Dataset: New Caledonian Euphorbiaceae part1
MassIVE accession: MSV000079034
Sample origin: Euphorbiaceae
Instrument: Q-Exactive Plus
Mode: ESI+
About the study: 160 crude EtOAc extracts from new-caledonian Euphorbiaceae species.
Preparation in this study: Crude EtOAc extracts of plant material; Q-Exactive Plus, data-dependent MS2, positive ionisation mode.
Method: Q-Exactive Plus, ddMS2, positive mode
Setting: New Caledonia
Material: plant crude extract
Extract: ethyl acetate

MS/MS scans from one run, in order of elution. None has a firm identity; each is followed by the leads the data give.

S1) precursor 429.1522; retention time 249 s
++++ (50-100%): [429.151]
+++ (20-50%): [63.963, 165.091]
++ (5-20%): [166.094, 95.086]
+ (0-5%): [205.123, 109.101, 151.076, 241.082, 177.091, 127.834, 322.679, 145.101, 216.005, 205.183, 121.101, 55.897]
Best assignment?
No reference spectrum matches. No formula scored well. Small ions: 145.101 C11H13+, 121.101 C9H13+, 109.101 C8H13+, 95.086 C7H11+.

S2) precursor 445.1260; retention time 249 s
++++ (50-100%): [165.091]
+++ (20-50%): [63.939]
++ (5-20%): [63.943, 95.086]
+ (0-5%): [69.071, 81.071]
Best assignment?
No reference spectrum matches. No formula scored well. Small ions: 95.086 C7H11+.

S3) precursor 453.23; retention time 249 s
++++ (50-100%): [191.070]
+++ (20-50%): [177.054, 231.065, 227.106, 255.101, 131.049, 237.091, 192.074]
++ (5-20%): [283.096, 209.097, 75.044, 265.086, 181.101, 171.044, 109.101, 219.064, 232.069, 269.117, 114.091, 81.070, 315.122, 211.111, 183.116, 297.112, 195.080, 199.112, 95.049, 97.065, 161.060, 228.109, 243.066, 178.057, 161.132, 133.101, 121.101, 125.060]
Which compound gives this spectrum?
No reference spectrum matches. No formula scored well. Small ions: 125.060 C7H9O2+, 121.101 C9H13+, 114.091 C6H12NO+, 109.101 C8H13+, 97.065 C6H9O+, 95.049 C6H7O+, 81.070 C6H9+, 75.044 C3H7O2+.

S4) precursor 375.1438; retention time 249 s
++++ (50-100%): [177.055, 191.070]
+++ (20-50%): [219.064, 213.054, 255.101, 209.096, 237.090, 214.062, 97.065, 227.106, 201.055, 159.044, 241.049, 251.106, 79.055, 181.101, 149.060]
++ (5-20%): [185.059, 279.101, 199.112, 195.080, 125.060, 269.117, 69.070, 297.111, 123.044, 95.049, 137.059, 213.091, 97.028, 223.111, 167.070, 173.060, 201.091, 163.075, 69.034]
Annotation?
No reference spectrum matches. No formula scored well. Small ions: 125.060 C7H9O2+, 123.044 C7H7O2+, 97.065 C6H9O+, 97.028 C5H5O2+, 95.049 C6H7O+, 79.055 C6H7+, 69.070 C5H9+, 69.034 C4H5O+.

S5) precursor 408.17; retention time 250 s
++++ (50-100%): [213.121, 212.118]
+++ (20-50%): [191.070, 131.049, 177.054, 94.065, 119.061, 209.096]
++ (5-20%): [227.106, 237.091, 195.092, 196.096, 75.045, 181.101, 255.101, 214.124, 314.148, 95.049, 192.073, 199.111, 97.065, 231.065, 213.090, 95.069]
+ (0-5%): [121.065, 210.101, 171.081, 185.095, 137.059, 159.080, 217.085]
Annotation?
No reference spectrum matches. No formula scored well. Small ions: 119.061 C7H7N2+, 97.065 C6H9O+, 95.049 C6H7O+, 94.065 C6H8N+, 75.045 C3H7O2+.

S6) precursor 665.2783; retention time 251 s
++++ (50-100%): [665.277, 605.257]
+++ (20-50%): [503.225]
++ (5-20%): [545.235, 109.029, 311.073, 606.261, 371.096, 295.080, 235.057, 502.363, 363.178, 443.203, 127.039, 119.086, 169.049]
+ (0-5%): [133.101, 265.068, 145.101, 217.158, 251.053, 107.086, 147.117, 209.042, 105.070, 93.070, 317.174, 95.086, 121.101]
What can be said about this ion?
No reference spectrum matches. No formula scored well. Small ions: 145.101 C11H13+, 133.101 C10H13+, 127.039 C6H7O3+, 119.086 C9H11+, 109.029 C6H5O2+, 107.086 C8H11+.

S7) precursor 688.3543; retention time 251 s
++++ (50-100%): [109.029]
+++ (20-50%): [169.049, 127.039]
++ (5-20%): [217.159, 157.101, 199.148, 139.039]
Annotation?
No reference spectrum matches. No formula scored well. Small ions: 157.101 C12H13+, 127.039 C6H7O3+, 109.029 C6H5O2+.

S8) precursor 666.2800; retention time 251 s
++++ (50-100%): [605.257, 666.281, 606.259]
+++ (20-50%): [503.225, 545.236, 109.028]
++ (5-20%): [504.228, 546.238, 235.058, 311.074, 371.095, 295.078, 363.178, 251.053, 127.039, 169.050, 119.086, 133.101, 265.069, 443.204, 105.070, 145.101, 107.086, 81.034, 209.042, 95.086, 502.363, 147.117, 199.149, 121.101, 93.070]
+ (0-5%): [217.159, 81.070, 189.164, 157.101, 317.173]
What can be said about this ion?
Ion C31H46NaO14+, likely [M+Na]+ of C31H46O14; structure open. What was isolated is the M+1 isotope of that ion. Confidence 0.84.

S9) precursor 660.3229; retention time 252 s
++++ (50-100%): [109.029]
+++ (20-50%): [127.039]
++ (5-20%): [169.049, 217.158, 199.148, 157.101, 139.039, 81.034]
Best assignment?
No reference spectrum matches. No formula scored well. Small ions: 157.101 C12H13+, 139.039 C7H7O3+, 127.039 C6H7O3+, 109.029 C6H5O2+, 81.034 C5H5O+.

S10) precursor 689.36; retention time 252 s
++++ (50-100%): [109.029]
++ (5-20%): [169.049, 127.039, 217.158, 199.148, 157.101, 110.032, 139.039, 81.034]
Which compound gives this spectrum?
Best ion formula, uncertain: C33H54NO14+. What was isolated is the M+1 isotope of that ion. Confidence 0.71.

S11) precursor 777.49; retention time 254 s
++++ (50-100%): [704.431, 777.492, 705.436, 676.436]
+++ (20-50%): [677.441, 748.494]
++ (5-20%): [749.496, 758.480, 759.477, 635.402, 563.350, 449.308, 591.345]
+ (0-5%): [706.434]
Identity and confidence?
Ion C37H67N7NaO9+, likely [M+Na]+ of C37H67N7O9; structure open. What was isolated is the M+1 isotope of that ion. Confidence 0.76.

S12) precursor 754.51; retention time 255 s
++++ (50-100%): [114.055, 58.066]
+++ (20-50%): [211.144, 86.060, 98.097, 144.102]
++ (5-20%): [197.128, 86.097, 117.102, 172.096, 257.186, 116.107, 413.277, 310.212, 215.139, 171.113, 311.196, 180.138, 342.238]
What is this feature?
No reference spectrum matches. No formula scored well. Small ions: 171.113 C8H15N2O2+, 144.102 C7H14NO2+, 117.102 C5H13N2O+, 116.107 C6H14NO+, 114.055 C5H8NO2+, 98.097 C6H12N+, 86.097 C5H12N+, 86.060 C4H8NO+, 58.066 C3H8N+. Commonly read as 86.097 (leucine or isoleucine immonium), though other structures fit.

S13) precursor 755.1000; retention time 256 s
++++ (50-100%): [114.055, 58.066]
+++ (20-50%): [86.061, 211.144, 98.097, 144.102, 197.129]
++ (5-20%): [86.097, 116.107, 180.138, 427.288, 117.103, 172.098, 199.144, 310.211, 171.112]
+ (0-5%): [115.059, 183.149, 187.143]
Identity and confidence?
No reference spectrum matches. No formula scored well. Small ions: 144.102 C7H14NO2+, 117.103 C5H13N2O+, 116.107 C6H14NO+, 114.055 C5H8NO2+, 98.097 C6H12N+, 86.097 C5H12N+, 86.061 C4H8NO+. Commonly read as 86.097 (leucine or isoleucine immonium), though other structures fit.

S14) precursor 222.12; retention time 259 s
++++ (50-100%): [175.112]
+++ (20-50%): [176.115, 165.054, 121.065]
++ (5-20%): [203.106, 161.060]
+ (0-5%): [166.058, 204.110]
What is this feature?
Ion C13H17O3+, likely [M+H]+ of C13H16O3; structure open. What was isolated is the M+1 isotope of that ion. Confidence 0.88.

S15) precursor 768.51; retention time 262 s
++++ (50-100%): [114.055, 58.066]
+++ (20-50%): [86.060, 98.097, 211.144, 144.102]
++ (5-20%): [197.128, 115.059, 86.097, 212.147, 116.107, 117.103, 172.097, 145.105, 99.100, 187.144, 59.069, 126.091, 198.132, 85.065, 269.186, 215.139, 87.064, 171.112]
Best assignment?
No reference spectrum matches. No formula scored well. Small ions: 144.102 C7H14NO2+, 126.091 C7H12NO+, 117.103 C5H13N2O+, 116.107 C6H14NO+, 114.055 C5H8NO2+, 98.097 C6H12N+, 86.097 C5H12N+, 86.060 C4H8NO+, 85.065 C5H9O+. Commonly read as 86.097 (leucine or isoleucine immonium), though other structures fit.

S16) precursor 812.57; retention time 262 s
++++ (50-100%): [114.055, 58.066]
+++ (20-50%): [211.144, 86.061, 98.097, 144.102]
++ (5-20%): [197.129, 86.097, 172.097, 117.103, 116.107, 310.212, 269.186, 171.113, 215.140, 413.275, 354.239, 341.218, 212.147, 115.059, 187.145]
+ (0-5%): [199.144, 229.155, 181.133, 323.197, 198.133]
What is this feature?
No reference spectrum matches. No formula scored well. Small ions: 172.097 C8H14NO3+, 171.113 C8H15N2O2+, 144.102 C7H14NO2+, 117.103 C5H13N2O+, 116.107 C6H14NO+, 114.055 C5H8NO2+, 98.097 C6H12N+, 86.097 C5H12N+, 86.061 C4H8NO+, 58.066 C3H8N+.
